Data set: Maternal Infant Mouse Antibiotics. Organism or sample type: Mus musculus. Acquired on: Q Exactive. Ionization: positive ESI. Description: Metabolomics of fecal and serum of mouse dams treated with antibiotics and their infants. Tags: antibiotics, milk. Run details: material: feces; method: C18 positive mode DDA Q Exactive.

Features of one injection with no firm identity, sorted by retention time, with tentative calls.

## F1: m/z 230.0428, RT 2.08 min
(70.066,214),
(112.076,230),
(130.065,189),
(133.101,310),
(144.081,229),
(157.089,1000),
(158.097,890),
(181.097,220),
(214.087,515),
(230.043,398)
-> Ion formula probably C10H9NNaO4+. Another ion of the same compound would help confirm this. Some main peaks are unassigned, so the spectrum may be mixed.

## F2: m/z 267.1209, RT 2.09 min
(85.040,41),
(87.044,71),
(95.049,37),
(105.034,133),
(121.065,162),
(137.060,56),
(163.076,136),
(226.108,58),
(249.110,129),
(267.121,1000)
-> Mass differences fit H2O to 249.110. Low-mass fragments fit 95.049 C6H7O+, 87.044 C4H7O2+, 85.040 C3H5N2O+.

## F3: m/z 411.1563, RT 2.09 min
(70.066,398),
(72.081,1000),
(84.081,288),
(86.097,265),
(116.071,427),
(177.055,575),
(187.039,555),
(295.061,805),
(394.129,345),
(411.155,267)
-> Mass differences fit NH3 to 394.129. Low-mass fragments fit 116.071 C5H10NO2+, 86.097 C5H12N+, 84.081 C5H10N+, 72.081 C4H10N+, 70.066 C4H8N+. Candidate ion formulas, none certain: C22H23N2O6+, score 0.49.
